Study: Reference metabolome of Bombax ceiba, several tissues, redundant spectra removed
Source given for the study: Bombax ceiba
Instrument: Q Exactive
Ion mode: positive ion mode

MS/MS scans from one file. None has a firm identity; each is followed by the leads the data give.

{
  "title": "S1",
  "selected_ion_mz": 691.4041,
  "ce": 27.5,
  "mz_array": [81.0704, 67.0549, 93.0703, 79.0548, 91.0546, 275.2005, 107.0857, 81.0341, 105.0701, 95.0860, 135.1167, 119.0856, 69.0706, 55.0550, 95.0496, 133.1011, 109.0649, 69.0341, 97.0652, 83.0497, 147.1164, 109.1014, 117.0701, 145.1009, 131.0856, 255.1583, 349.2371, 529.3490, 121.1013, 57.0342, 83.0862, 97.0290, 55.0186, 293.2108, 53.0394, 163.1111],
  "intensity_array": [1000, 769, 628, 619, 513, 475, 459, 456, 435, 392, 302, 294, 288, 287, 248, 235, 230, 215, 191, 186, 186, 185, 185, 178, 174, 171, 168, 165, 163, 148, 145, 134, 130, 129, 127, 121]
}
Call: Small ions: 145.1009 C11H13+, 135.1167 C10H15+, 133.1011 C10H13+, 131.0856 C10H11+, 121.1013 C9H13+, 119.0856 C9H11+, 117.0701 C9H9+, 109.1014 C8H13+, 109.0649 C7H9O+, 107.0857 C8H11+, 105.0701 C8H9+, 97.0652 C6H9O+, 97.0290 C5H5O2+, 95.0860 C7H11+, 95.0496 C6H7O+, 93.0703 C7H9+, 91.0546 C7H7+, 83.0497 C5H7O+, 81.0704 C6H9+, 81.0341 C5H5O+, 79.0548 C6H7+. Possible markers: 91.0546 (benzyl or tropylium).

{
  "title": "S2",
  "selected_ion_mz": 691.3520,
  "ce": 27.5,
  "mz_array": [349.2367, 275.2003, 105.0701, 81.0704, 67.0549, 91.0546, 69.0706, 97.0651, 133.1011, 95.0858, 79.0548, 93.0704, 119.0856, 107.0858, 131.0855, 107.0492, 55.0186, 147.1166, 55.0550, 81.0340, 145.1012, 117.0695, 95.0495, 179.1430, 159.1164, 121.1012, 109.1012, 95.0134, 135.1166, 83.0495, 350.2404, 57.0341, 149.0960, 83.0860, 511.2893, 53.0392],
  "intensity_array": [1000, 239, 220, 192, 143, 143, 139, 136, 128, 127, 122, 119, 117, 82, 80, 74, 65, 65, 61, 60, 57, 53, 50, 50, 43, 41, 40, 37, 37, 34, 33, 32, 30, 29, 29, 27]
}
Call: Tentative composition C33H55O15+.
Fragment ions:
- m/z 55.0186 C3H3O+
- m/z 55.0550 C4H7+
- m/z 67.0549 C5H7+
- m/z 69.0706 C5H9+
- m/z 79.0548 C6H7+
- m/z 81.0340 C5H5O+
- m/z 81.0704 C6H9+
- m/z 91.0546 C7H7+
- m/z 93.0704 C7H9+
- m/z 95.0495 C6H7O+
- m/z 95.0858 C7H11+
- m/z 97.0651 C6H9O+
- m/z 105.0701 C8H9+
- m/z 107.0492 C7H7O+
- m/z 107.0858 C8H11+
- m/z 109.1012 C8H13+
- m/z 117.0695 C9H9+
- m/z 119.0856 C9H11+
- m/z 121.1012 C9H13+
- m/z 131.0855 C10H11+
- m/z 133.1011 C10H13+
- m/z 145.1012 C11H13+
- m/z 147.1166 C11H15+
- m/z 159.1164 C12H15+
- m/z 179.1430 C12H19O+
- m/z 275.2003 C18H27O2+
- m/z 349.2367 C21H33O4+

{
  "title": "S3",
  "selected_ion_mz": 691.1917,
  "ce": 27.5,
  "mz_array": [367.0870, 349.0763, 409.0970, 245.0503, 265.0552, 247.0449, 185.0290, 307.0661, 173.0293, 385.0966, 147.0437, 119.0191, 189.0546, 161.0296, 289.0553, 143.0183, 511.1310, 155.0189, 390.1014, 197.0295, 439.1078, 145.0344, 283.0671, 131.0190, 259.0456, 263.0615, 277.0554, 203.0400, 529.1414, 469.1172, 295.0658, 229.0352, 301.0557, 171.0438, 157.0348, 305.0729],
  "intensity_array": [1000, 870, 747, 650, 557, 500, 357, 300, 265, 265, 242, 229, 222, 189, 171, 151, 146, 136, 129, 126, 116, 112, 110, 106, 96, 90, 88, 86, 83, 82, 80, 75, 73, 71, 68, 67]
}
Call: Neutral losses: C6H12O6 to 511.1310, C12H20O10 to 367.0870. Formula candidates: C38H31N2O11+ (score 0.27, explains 88%).

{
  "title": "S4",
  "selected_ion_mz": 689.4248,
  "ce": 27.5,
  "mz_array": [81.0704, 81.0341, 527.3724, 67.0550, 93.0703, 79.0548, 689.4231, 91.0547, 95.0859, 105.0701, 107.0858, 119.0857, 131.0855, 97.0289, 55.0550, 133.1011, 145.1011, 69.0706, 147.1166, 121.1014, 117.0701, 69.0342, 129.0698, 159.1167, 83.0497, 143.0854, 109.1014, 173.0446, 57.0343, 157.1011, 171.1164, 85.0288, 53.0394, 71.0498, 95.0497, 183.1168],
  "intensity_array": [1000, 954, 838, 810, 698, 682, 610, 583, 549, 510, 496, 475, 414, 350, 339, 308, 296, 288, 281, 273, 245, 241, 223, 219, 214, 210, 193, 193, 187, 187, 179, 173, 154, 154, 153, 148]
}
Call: Neutral losses: C6H10O5 to 527.3724. Formula candidates: C39H61O10+ (score 0.79, explains 86%). The first would be C39H60O10 as [M+H]+. Under C39H61O10+: assigned ions: 527.3724 C33H51O5+, 183.1168 C14H15+, 173.0446 C7H9O5+, 171.1164 C13H15+, 159.1167 C12H15+, 157.1011 C12H13+, 147.1166 C11H15+, 145.1011 C11H13+, 143.0854 C11H11+, 133.1011 C10H13+, 131.0855 C10H11+, 129.0698 C10H9+, 121.1014 C9H13+, 119.0857 C9H11+, 117.0701 C9H9+, 109.1014 C8H13+, 107.0858 C8H11+, 105.0701 C8H9+, 97.0289 C5H5O2+, 95.0859 C7H11+, 95.0497 C6H7O+, 93.0703 C7H9+, 91.0547 C7H7+, 85.0288 C4H5O2+, 83.0497 C5H7O+, 81.0704 C6H9+, 81.0341 C5H5O+, 79.0548 C6H7+, 71.0498 C4H7O+, 69.0706 C5H9+, 69.0342 C4H5O+, 67.0550 C5H7+, 57.0343 C3H5O+, 55.0550 C4H7+, 53.0394 C4H5+.

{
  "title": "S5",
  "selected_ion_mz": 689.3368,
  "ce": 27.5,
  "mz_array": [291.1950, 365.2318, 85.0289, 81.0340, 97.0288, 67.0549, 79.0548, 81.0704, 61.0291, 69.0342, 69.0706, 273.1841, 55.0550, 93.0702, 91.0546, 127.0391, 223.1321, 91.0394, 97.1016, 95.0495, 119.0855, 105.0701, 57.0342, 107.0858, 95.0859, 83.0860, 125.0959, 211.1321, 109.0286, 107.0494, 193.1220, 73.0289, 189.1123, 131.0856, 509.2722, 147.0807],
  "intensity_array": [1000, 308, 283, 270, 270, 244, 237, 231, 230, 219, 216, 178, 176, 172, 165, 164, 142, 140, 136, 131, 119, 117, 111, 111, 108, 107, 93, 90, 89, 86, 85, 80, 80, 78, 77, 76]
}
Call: Tentative composition C33H53O15+.
Fragment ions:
- m/z 55.0550 C4H7+
- m/z 57.0342 C3H5O+
- m/z 61.0291 C2H5O2+
- m/z 67.0549 C5H7+
- m/z 69.0342 C4H5O+
- m/z 69.0706 C5H9+
- m/z 73.0289 C3H5O2+
- m/z 79.0548 C6H7+
- m/z 81.0340 C5H5O+
- m/z 81.0704 C6H9+
- m/z 83.0860 C6H11+
- m/z 85.0289 C4H5O2+
- m/z 91.0394 C3H7O3+
- m/z 91.0546 C7H7+
- m/z 93.0702 C7H9+
- m/z 95.0495 C6H7O+
- m/z 95.0859 C7H11+
- m/z 97.0288 C5H5O2+
- m/z 97.1016 C7H13+
- m/z 105.0701 C8H9+
- m/z 107.0494 C7H7O+
- m/z 107.0858 C8H11+
- m/z 109.0286 C6H5O2+
- m/z 119.0855 C9H11+
- m/z 125.0959 C8H13O+
- m/z 127.0391 C6H7O3+
- m/z 131.0856 C10H11+
- m/z 147.0807 C10H11O+
- m/z 189.1123 C9H17O4+
- m/z 193.1220 C12H17O2+
- m/z 291.1950 C18H27O3+
- m/z 365.2318 C21H33O5+

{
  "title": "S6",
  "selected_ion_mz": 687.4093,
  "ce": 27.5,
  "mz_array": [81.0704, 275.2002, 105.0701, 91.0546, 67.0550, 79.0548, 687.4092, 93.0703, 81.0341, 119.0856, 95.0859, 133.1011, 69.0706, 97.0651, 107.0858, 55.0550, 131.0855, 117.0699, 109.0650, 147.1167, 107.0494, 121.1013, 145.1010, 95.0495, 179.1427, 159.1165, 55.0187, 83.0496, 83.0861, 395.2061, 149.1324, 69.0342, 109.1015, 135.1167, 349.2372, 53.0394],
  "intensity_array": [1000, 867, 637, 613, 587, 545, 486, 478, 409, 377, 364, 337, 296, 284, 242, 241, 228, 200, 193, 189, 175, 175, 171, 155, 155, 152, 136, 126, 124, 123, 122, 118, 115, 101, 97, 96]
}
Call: Formula candidates: C39H59O10+ (score 0.62, explains 86%). The first would be C39H58O10 as [M+H]+. Under C39H59O10+: main product ions: 395.2061 C21H31O7+, 349.2372 C21H33O4+, 275.2002 C18H27O2+, 179.1427 C12H19O+, 159.1165 C12H15+, 149.1324 C11H17+, 147.1167 C11H15+, 145.1010 C11H13+, 135.1167 C10H15+, 133.1011 C10H13+, 131.0855 C10H11+, 121.1013 C9H13+, 119.0856 C9H11+, 117.0699 C9H9+, 109.1015 C8H13+, 109.0650 C7H9O+, 107.0858 C8H11+, 107.0494 C7H7O+, 105.0701 C8H9+, 97.0651 C6H9O+, 95.0859 C7H11+, 95.0495 C6H7O+, 93.0703 C7H9+, 91.0546 C7H7+, 83.0861 C6H11+, 83.0496 C5H7O+, 81.0704 C6H9+, 81.0341 C5H5O+, 79.0548 C6H7+, 69.0706 C5H9+, 69.0342 C4H5O+, 67.0550 C5H7+, 55.0550 C4H7+, 55.0187 C3H3O+, 53.0394 C4H5+.

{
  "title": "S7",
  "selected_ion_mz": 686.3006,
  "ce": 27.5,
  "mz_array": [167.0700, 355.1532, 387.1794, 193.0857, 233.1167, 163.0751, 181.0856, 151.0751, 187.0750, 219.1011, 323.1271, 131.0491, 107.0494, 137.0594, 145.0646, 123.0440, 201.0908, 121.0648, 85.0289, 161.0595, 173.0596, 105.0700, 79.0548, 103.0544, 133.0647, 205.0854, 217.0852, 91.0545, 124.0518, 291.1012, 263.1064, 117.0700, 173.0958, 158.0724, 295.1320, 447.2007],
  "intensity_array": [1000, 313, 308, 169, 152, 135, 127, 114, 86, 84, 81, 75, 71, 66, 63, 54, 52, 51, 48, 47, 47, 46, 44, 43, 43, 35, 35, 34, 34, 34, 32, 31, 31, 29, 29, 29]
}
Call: Tentative composition C32H48NO15+.
Fragment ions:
- m/z 79.0548 C6H7+
- m/z 85.0289 C4H5O2+
- m/z 103.0544 C8H7+
- m/z 105.0700 C8H9+
- m/z 107.0494 C7H7O+
- m/z 121.0648 C8H9O+
- m/z 123.0440 C7H7O2+
- m/z 131.0491 C9H7O+
- m/z 133.0647 C9H9O+
- m/z 137.0594 C8H9O2+
- m/z 145.0646 C10H9O+
- m/z 151.0751 C9H11O2+
- m/z 161.0595 C10H9O2+
- m/z 163.0751 C10H11O2+
- m/z 167.0700 C9H11O3+
- m/z 173.0596 C11H9O2+
- m/z 181.0856 C10H13O3+
- m/z 187.0750 C12H11O2+
- m/z 193.0857 C11H13O3+
- m/z 201.0908 C13H13O2+
- m/z 219.1011 C13H15O3+
- m/z 233.1167 C14H17O3+

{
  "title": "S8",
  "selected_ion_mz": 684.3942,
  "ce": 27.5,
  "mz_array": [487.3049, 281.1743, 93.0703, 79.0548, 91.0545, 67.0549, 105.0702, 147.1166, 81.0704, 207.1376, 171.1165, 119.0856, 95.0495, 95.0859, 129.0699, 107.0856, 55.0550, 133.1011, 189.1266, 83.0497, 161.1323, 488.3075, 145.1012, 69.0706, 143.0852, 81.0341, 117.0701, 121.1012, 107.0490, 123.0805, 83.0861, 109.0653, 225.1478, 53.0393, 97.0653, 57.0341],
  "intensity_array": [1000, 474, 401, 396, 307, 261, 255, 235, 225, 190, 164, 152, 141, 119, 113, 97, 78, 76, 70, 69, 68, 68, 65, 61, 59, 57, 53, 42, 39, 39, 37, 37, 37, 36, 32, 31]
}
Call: Likely formula C35H54O12 ([M+NH4]+, ion C35H58NO12+).
Fragment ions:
- m/z 55.0550 C4H7+
- m/z 67.0549 C5H7+
- m/z 69.0706 C5H9+
- m/z 79.0548 C6H7+
- m/z 81.0341 C5H5O+
- m/z 81.0704 C6H9+
- m/z 83.0497 C5H7O+
- m/z 91.0545 C7H7+
- m/z 93.0703 C7H9+
- m/z 95.0495 C6H7O+
- m/z 95.0859 C7H11+
- m/z 105.0702 C8H9+
- m/z 107.0856 C8H11+
- m/z 117.0701 C9H9+
- m/z 119.0856 C9H11+
- m/z 121.1012 C9H13+
- m/z 129.0699 C10H9+
- m/z 133.1011 C10H13+
- m/z 143.0852 C11H11+
- m/z 145.1012 C11H13+
- m/z 147.1166 C11H15+
- m/z 161.1323 C12H17+
- m/z 171.1165 C13H15+
- m/z 207.1376 C13H19O2+
- m/z 281.1743 C16H25O4+
- m/z 487.3049 C29H43O6+

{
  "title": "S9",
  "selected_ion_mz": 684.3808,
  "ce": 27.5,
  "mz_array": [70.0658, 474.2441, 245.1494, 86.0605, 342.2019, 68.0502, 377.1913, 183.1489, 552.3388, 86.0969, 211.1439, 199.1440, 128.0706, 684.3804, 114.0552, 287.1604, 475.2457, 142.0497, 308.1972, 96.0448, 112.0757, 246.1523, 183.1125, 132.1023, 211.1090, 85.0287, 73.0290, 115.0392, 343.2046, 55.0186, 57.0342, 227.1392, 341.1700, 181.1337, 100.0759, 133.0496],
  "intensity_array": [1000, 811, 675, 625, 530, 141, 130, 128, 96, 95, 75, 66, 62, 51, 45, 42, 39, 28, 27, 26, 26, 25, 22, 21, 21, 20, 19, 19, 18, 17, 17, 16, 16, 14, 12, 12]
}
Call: Small ions: 128.0706 C6H10NO2+, 86.0969 C5H12N+, 86.0605 C4H8NO+.

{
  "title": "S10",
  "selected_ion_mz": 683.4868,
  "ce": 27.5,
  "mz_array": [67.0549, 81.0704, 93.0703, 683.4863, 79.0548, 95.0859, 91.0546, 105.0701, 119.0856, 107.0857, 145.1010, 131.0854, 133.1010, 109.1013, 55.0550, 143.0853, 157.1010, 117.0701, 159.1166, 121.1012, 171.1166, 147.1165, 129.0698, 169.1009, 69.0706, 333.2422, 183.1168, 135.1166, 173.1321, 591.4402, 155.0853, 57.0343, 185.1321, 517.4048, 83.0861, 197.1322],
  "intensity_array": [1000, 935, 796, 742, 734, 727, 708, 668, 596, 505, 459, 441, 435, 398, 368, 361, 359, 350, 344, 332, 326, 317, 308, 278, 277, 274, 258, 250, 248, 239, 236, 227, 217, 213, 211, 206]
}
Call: Small ions: 171.1166 C13H15+, 169.1009 C13H13+, 159.1166 C12H15+, 157.1010 C12H13+, 155.0853 C12H11+, 147.1165 C11H15+, 145.1010 C11H13+, 143.0853 C11H11+, 135.1166 C10H15+, 133.1010 C10H13+, 131.0854 C10H11+, 129.0698 C10H9+, 121.1012 C9H13+, 119.0856 C9H11+, 117.0701 C9H9+, 109.1013 C8H13+, 107.0857 C8H11+, 105.0701 C8H9+, 95.0859 C7H11+, 93.0703 C7H9+, 91.0546 C7H7+, 83.0861 C6H11+, 81.0704 C6H9+, 79.0548 C6H7+. Possible markers: 91.0546 (benzyl or tropylium).

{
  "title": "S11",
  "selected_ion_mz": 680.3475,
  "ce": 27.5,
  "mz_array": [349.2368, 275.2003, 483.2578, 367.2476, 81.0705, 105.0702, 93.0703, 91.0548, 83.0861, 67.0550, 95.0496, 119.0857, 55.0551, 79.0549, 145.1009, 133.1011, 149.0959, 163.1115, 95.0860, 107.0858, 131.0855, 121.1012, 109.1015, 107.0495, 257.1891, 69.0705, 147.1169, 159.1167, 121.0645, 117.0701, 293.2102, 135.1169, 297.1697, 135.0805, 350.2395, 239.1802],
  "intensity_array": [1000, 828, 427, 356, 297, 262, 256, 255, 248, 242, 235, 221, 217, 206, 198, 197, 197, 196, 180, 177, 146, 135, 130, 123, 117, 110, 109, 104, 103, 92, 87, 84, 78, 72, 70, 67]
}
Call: Tentatively the lipid MGDG 22:4;O5 (C31H50O15, [M+NH4]+).
Fragment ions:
- m/z 55.0551 C4H7+
- m/z 67.0550 C5H7+
- m/z 69.0705 C5H9+
- m/z 79.0549 C6H7+
- m/z 81.0705 C6H9+
- m/z 83.0861 C6H11+
- m/z 91.0548 C7H7+
- m/z 93.0703 C7H9+
- m/z 95.0496 C6H7O+
- m/z 95.0860 C7H11+
- m/z 105.0702 C8H9+
- m/z 107.0495 C7H7O+
- m/z 107.0858 C8H11+
- m/z 109.1015 C8H13+
- m/z 117.0701 C9H9+
- m/z 119.0857 C9H11+
- m/z 121.0645 C8H9O+
- m/z 121.1012 C9H13+
- m/z 131.0855 C10H11+
- m/z 133.1011 C10H13+
- m/z 135.0805 C9H11O+
- m/z 135.1169 C10H15+
- m/z 145.1009 C11H13+
- m/z 147.1169 C11H15+
- m/z 149.0959 C10H13O+
- m/z 159.1167 C12H15+
- m/z 163.1115 C11H15O+
- m/z 239.1802 C18H23+
- m/z 275.2003 C18H27O2+
- m/z 297.1697 C16H25O5+
- m/z 349.2368 C21H33O4+
- m/z 367.2476 C21H35O5+

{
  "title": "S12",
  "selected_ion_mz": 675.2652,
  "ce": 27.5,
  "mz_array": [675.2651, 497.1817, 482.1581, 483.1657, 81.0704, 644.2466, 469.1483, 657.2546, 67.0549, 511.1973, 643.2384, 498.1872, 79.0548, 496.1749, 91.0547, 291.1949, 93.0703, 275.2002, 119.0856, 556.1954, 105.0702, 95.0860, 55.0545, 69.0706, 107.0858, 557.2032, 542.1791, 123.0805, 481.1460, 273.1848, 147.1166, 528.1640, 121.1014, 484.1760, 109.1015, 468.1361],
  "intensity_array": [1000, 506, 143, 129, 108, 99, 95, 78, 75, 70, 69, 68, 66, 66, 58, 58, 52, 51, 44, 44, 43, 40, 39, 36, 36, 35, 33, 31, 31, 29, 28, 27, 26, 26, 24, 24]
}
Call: Small ions: 147.1166 C11H15+, 123.0805 C8H11O+, 121.1014 C9H13+, 119.0856 C9H11+, 107.0858 C8H11+, 105.0702 C8H9+, 95.0860 C7H11+, 93.0703 C7H9+, 91.0547 C7H7+, 81.0704 C6H9+, 79.0548 C6H7+, 55.0545 C4H7+. Formula candidates: C35H39N4O10+ (score 0.30, explains 91%).

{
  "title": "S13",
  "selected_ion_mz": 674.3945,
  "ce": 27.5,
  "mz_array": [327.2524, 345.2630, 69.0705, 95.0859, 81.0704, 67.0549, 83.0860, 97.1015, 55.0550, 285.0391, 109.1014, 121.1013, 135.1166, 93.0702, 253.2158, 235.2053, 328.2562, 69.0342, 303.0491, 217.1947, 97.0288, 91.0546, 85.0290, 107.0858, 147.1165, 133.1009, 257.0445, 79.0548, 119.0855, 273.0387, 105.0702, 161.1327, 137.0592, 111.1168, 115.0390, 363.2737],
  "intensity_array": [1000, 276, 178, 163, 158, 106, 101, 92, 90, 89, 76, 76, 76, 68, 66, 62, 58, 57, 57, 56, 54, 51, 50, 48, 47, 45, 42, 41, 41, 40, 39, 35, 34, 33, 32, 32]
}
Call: Small ions: 135.1166 C10H15+, 121.1013 C9H13+, 109.1014 C8H13+, 97.1015 C7H13+, 97.0288 C5H5O2+, 95.0859 C7H11+, 93.0702 C7H9+, 91.0546 C7H7+, 83.0860 C6H11+, 81.0704 C6H9+.

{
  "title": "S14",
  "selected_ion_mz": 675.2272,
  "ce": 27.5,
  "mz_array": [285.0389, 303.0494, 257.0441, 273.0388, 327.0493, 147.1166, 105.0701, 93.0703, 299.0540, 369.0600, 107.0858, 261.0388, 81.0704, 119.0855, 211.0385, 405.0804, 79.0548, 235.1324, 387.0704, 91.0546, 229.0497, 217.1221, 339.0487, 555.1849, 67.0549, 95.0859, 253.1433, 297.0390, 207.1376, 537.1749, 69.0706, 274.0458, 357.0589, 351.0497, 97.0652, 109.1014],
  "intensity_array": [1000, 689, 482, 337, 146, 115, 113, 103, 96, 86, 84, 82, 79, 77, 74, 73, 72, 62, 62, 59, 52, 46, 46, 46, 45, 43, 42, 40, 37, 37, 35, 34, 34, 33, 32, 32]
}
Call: Tentative composition C33H39O15+.
Fragment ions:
- m/z 67.0549 C5H7+
- m/z 79.0548 C6H7+
- m/z 81.0704 C6H9+
- m/z 91.0546 C7H7+
- m/z 93.0703 C7H9+
- m/z 95.0859 C7H11+
- m/z 105.0701 C8H9+
- m/z 107.0858 C8H11+
- m/z 119.0855 C9H11+
- m/z 147.1166 C11H15+
- m/z 211.0385 C13H7O3+
- m/z 217.1221 C14H17O2+
- m/z 229.0497 C13H9O4+
- m/z 235.1324 C14H19O3+
- m/z 253.1433 C14H21O4+
- m/z 257.0441 C14H9O5+
- m/z 261.0388 C13H9O6+
- m/z 273.0388 C14H9O6+
- m/z 285.0389 C15H9O6+
- m/z 297.0390 C16H9O6+
- m/z 303.0494 C15H11O7+
- m/z 327.0493 C17H11O7+
- m/z 369.0600 C19H13O8+
- m/z 387.0704 C19H15O9+

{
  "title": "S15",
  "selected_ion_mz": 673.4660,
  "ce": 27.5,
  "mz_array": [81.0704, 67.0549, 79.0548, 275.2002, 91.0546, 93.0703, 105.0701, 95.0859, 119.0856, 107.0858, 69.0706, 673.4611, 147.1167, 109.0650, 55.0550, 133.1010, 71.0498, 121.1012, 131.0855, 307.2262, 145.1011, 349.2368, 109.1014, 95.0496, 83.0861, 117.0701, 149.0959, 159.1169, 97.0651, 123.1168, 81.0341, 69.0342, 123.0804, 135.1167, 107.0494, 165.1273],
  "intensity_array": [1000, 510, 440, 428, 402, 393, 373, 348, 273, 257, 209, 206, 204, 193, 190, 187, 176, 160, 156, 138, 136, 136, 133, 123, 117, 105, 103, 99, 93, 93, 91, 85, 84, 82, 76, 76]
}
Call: Tentative composition C40H65O8+.
Fragment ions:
- m/z 55.0550 C4H7+
- m/z 67.0549 C5H7+
- m/z 69.0342 C4H5O+
- m/z 69.0706 C5H9+
- m/z 71.0498 C4H7O+
- m/z 79.0548 C6H7+
- m/z 81.0341 C5H5O+
- m/z 81.0704 C6H9+
- m/z 83.0861 C6H11+
- m/z 91.0546 C7H7+
- m/z 93.0703 C7H9+
- m/z 95.0496 C6H7O+
- m/z 95.0859 C7H11+
- m/z 97.0651 C6H9O+
- m/z 105.0701 C8H9+
- m/z 107.0494 C7H7O+
- m/z 107.0858 C8H11+
- m/z 109.0650 C7H9O+
- m/z 109.1014 C8H13+
- m/z 117.0701 C9H9+
- m/z 119.0856 C9H11+
- m/z 121.1012 C9H13+
- m/z 123.0804 C8H11O+
- m/z 123.1168 C9H15+
- m/z 131.0855 C10H11+
- m/z 133.1010 C10H13+
- m/z 135.1167 C10H15+
- m/z 145.1011 C11H13+
- m/z 147.1167 C11H15+
- m/z 149.0959 C10H13O+
- m/z 159.1169 C12H15+
- m/z 165.1273 C11H17O+
- m/z 275.2002 C18H27O2+
- m/z 307.2262 C19H31O3+
- m/z 349.2368 C21H33O4+
- m/z 673.4611 C40H65O8+ (precursor)

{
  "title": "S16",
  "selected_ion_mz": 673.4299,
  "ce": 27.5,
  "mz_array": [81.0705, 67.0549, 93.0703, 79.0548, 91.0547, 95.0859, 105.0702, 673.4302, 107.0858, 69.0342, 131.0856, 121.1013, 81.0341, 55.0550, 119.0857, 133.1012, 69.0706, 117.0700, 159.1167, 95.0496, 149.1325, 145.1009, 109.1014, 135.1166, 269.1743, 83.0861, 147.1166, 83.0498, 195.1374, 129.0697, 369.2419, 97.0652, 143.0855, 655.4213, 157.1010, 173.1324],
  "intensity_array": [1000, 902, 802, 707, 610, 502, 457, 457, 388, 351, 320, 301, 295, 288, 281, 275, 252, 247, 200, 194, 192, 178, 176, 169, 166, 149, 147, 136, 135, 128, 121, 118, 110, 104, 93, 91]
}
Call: Neutral losses: H2O to 655.4213. Small ions: 173.1324 C13H17+, 159.1167 C12H15+, 157.1010 C12H13+, 149.1325 C11H17+, 147.1166 C11H15+, 145.1009 C11H13+, 143.0855 C11H11+, 135.1166 C10H15+, 133.1012 C10H13+, 131.0856 C10H11+, 129.0697 C10H9+, 121.1013 C9H13+, 119.0857 C9H11+, 117.0700 C9H9+, 109.1014 C8H13+, 107.0858 C8H11+, 105.0702 C8H9+, 97.0652 C6H9O+, 95.0859 C7H11+, 95.0496 C6H7O+, 93.0703 C7H9+, 91.0547 C7H7+, 83.0861 C6H11+, 83.0498 C5H7O+, 81.0705 C6H9+, 79.0548 C6H7+. Possible markers: 91.0547 (benzyl or tropylium).
